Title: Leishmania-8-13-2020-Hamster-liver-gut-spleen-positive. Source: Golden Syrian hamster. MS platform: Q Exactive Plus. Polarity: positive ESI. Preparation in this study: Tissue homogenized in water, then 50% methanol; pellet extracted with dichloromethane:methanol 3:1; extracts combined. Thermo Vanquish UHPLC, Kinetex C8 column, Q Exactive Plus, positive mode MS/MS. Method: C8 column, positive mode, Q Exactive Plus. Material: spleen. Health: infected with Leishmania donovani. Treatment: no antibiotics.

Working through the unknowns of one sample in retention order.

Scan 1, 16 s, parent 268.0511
strong (>30%): 164.9883 [C5H6KN2S+ loss of C4H9NO2] 268.0513 [C9H15KN3O2S+ (precursor)]
medium (5-30%): 180.9832 [C5H6KN2OS+ loss of C4H9NO] 194.0144 [C6H9KN3S+ loss of C3H6O2] 208.9791 [C6H6KN2O2S+ loss of C3H9N] 224.0616 [C8H15KN3S+ loss of CO2]
weak (<5%): 112.8960 208.0308 [C7H11KN3S+ loss of C2H4O2] 209.0378 231.9379
Call: Tentatively Ergothioneine, C[N+](C)(C)C(Cc1cnc([S-])[nH]1)C(=O)O (C9H15N3O2S, [M+K]+). Class: Carboxylic acids and derivatives. This ion alone may not settle the call. (p = 0.69)

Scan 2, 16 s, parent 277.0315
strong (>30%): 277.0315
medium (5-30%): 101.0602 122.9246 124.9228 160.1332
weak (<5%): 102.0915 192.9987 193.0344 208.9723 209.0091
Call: Likely inorganic or metal-containing ion. A better scan would help confirm this. (p = 0.77)

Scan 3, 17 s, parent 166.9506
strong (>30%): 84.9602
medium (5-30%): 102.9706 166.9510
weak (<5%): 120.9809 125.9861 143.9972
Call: Likely inorganic or metal-containing ion. (p = 0.80)

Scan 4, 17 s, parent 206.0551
strong (>30%): 86.0969 [C5H12N+ loss of H2NaO4P] 146.9817 [C2H5NaO4P+ loss of C3H9N] 206.0553 [C5H14NNaO4P+ (precursor)]
medium (5-30%): 85.0289
weak (<5%): 60.0814 71.0735 86.0323 87.0326
Call: Likely Phosphocholine, C[N+](C)(C)CCOP(=O)([O-])O (C5H14NO4P, [M+Na]+). Class: Organic phosphoric acids and derivatives. (p = 0.90).
Possible structures for C5H14NO4P [M+Na]+ (probability): 0.90 Phosphocholine, C[N+](C)(C)CCOP(=O)([O-])O; 0.10 not listed

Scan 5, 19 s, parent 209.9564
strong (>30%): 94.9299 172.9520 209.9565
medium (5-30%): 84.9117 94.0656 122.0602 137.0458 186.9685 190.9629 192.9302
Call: Losses from the precursor: NH3 to 192.9302. Formula: undetermined. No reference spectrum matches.

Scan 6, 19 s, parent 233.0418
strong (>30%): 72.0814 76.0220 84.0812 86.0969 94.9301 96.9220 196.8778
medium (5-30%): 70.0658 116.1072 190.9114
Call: Formula: undetermined. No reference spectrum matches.

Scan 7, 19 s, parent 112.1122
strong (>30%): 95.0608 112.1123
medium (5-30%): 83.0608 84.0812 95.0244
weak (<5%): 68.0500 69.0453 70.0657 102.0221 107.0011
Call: Ion formula C7H14N+; adduct and structure open. Possibly formed in the source.

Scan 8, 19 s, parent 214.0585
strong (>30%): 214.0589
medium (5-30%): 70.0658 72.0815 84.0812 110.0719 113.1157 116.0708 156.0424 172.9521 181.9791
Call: Best ion formula, uncertain: C6H13KN3O3+. This ion alone may not settle the call.

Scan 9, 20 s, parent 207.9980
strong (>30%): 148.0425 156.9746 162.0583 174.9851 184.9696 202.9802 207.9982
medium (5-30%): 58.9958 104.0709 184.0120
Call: Formula: undetermined. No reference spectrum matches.

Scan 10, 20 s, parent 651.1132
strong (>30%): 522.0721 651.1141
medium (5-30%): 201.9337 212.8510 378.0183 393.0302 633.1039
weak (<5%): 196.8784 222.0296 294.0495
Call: Losses from the precursor: H2O to 633.1039, C5H7NO3 to 522.0721. Tentative formulas, best first: C29H29Cl2N2O11+ (score 0.10, explains 80%). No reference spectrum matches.

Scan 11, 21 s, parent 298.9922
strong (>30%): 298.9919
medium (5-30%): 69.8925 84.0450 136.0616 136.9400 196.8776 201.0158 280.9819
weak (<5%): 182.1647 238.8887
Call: Losses from the precursor: H2O to 280.9819, H3PO4 to 201.0158, C6H10O5 to 136.9400. Low-mass fragments fit 84.0450 C4H6NO+. Formula: undetermined. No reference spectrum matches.

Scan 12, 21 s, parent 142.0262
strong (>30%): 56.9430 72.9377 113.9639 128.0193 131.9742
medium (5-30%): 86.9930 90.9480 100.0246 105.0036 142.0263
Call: Likely inorganic or metal-containing ion. A better scan would help confirm this. (p = 0.78)

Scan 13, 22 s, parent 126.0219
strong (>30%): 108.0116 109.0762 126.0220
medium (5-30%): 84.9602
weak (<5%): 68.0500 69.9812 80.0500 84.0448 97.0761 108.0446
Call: C2H7NO3S, seen as [M+H]+; assigned to Taurine, NCCS(=O)(=O)O.

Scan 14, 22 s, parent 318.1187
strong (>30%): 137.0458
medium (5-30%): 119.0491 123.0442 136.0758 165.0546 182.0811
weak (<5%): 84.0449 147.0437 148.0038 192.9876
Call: Tentative formulas, best first: C13H20NO8+ (score 0.57, explains 93%); C14H24NO3S2+ (score 0.16, explains 97%). Assuming C13H20NO8+: assigned ions: 182.0811 C9H12NO3+, 165.0546 C9H9O3+, 137.0458 C4H9O5+, 123.0442 C7H7O2+, 119.0491 C8H7O+. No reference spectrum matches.

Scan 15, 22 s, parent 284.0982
strong (>30%): 84.0448 [C4H6NO+] 137.0458 148.0603 [C5H10NO4+ loss of C5H4N4O] 152.0566 [C5H6N5O+ loss of C5H8O4]
medium (5-30%): 102.0553 [C4H8NO2+ loss of C6H6N4O3] 130.0499 [C5H8NO3+ loss of C5H6N4O2] 153.0405 [C5H5N4O2+ loss of C5H9NO3] 185.9901
weak (<5%): 124.9374 185.9600
Call: Tentatively Guanosine, Nc1nc2c(ncn2C2OC(CO)C(O)C2O)c(=O)[nH]1 (C10H13N5O5, [M+H]+). (p = 0.70).
Possible structures for C10H13N5O5 [M+H]+ (probability): 0.70 Guanosine, Nc1nc2c(ncn2C2OC(CO)C(O)C2O)c(=O)[nH]1; 0.30 not listed

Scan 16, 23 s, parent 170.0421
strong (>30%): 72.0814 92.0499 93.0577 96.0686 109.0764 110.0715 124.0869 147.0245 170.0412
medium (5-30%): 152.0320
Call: Best ion formula, uncertain: C5H9NNaO4+. A better scan would help confirm this.

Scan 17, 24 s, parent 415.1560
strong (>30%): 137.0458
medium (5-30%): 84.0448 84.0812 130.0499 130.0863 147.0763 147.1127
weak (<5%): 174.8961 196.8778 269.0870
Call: Low-mass fragments fit 147.1127 C6H15N2O2+, 147.0763 C5H11N2O3+, 130.0499 C5H8NO3+, 84.0812 C5H10N+, 84.0448 C4H6NO+. Formula: undetermined. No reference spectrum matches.

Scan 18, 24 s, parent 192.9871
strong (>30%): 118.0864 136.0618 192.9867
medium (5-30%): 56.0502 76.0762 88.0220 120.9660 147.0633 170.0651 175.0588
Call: Formula: undetermined. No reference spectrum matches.

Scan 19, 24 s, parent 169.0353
strong (>30%): 169.0356 [C5H5N4O3+ (precursor)]
medium (5-30%): 70.0405 98.0353 [C3H4N3O+ loss of C2HNO2] 109.0286 126.0303 [C4H4N3O2+ loss of HNCO] 128.0194 141.0407 [C4H5N4O2+ loss of CO] 141.0545 152.0091
weak (<5%): 81.0704
Call: [M+H]+ of C5H4N4O3; probably Uric acid, O=c1[nH]c(=O)c2[nH]c(O)nc2[nH]1 or a near isomer. (p = 0.77).
Possible structures for C5H4N4O3 [M+H]+ (probability): 0.26 Uric acid, O=c1[nH]c(=O)c2[nH]c(O)nc2[nH]1; 0.08 7-hydroxy-3H-purine-2,6-dione, O=c1[nH]c(=O)c2c(ncn2O)[nH]1; 0.06 2,4-dihydro-1H-pyrazolo[4,3-d]pyrimidine-3,5,7-trione, O=c1[nH]c(=O)c2[nH][nH]c(=O)c2[nH]1; 0.03 9-hydroxy-3H-purine-2,6-dione, O=c1[nH]c(=O)c2ncn(O)c2[nH]1; 0.03 3-hydroxy-7,9-dihydropurine-2,8-dione, O=c1[nH]c2cnc(=O)n(O)c2[nH]1; 0.54 not listed

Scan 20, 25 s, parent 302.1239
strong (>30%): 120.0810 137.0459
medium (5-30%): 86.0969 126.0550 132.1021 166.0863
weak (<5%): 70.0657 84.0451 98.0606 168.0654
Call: Tentative formulas, best first: C13H20NO7+ (score 0.52, explains 92%); C14H24NO2S2+ (score 0.18, explains 88%). Assuming C13H20NO7+: peaks explained: 166.0863 C9H12NO2+, 137.0459 C4H9O5+. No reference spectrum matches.

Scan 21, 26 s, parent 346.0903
strong (>30%): 136.0618
medium (5-30%): 81.0340 [C5H5O+] 104.1073 [C5H14NO+] 113.0001 [CH6O4P+]
weak (<5%): 69.0341 346.0902 [C11H17N5O6P+ (precursor)]
Call: Tentatively COP(=O)(O)OC1CC(n2cnc3c(N)ncnc32)OC1CO (C11H16N5O6P, [M+H]+). (p = 0.68).
Possible structures for C11H16N5O6P [M+H]+ (probability): 0.68 COP(=O)(O)OC1CC(n2cnc3c(N)ncnc32)OC1CO; 0.32 not listed

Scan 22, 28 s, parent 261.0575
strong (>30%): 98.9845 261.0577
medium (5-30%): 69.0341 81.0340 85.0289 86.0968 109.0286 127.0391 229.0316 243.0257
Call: Losses from the precursor: CH4O to 229.0316. Low-mass fragments fit 85.0289 C4H5O2+, 81.0340 C5H5O+, 69.0341 C4H5O+. Formula: undetermined. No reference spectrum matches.

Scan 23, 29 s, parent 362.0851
strong (>30%): 136.0618 152.0567
medium (5-30%): 81.0340 [C5H5O+] 86.0969 [C5H12N+] 97.0288 [C5H5O2+] 113.0000 [CH6O4P+] 132.1020 [C6H14NO2+] 153.0406 362.0842 [C11H17N5O7P+ (precursor)]
weak (<5%): 330.0809
Call: Best ion formula, uncertain: C11H17N5O7P+. Class: Purine nucleotides. (p = 0.57).
Possible structures for C11H16N5O7P [M+H]+ (probability): 0.30 COP(=O)(O)OC1C(CO)OC(n2cnc3c(N)ncnc32)C1O; 0.03 COP(=O)(O)OCC1OC(n2cnc3c(N)ncnc32)C(O)C1O; 0.67 not listed

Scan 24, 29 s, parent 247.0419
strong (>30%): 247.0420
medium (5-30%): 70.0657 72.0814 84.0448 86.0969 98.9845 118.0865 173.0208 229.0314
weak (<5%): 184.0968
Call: Losses from the precursor: H2O to 229.0314. Formula: undetermined. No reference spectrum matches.

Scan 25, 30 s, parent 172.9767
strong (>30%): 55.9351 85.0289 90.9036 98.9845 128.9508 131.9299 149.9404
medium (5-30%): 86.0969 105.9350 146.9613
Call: Likely inorganic or metal-containing ion. (p = 0.80)

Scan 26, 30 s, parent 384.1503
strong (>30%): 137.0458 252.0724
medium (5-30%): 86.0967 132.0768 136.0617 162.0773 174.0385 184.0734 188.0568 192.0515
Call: Low-mass fragments fit 86.0967 C5H12N+. Formula: undetermined. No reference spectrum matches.

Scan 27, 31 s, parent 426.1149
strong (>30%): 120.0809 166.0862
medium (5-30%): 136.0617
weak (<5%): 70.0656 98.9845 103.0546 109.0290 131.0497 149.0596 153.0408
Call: Low-mass fragments fit 120.0809 C8H10N+. Tentative formulas, best first: C20H21NNaO8+ (score 0.43, explains 100%). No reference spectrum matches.

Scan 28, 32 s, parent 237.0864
strong (>30%): 94.0655 [C6H8N+ loss of C5H5NO4] 118.0652 [C8H8N+ loss of C3H5NO4] 136.0757 [C8H10NO+ loss of C3H3NO3] 139.0389 [C7H7O3+ loss of C4H6N2O] 146.0599 [C9H8NO+ loss of C2H5NO3] 174.0549 [C10H8NO2+ loss of CH5NO2] 190.9251 192.0655 [C10H10NO3+ loss of CH3NO] 213.9406 220.0604 [C11H10NO4+ loss of NH3]
Call: Likely Formylkynurenine, NC(CC(=O)c1ccccc1NC=O)C(=O)O (C11H12N2O4, [M+H]+). Class: Organooxygen compounds. (p = 0.84).
Possible structures for C11H12N2O4 [M+H]+ (probability): 0.84 Formylkynurenine, NC(CC(=O)c1ccccc1NC=O)C(=O)O; 0.09 4-(2-aminophenyl)-2-formamido-4-oxobutanoic acid, Nc1ccccc1C(=O)CC(NC=O)C(=O)O; 0.07 not listed

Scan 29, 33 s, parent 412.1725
strong (>30%): 86.0969 [C5H12N+] 104.1073 [C5H14NO+] 136.0618 [C4H10NO4+] 184.0734 [C5H15NO4P+] 412.1726 [C16H31NO9P+ (precursor)]
medium (5-30%): 60.0815 [C3H10N+] 98.9847 [H4O4P+] 124.9999 [C2H6O4P+] 394.1621 [C16H29NO8P+ loss of H2O]
weak (<5%): 81.0704 [C6H9+]
Call: A weak lead: LPC 8:2;O2, C16H30NO9P, [M+H]+. (p = 0.60)

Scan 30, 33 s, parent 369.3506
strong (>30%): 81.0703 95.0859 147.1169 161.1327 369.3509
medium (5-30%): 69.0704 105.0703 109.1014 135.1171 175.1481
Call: Low-mass fragments fit 161.1327 C12H17+, 147.1169 C11H15+, 135.1171 C10H15+, 109.1014 C8H13+, 105.0703 C8H9+, 95.0859 C7H11+, 81.0703 C6H9+, 69.0704 C5H9+. Formula: undetermined. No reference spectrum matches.
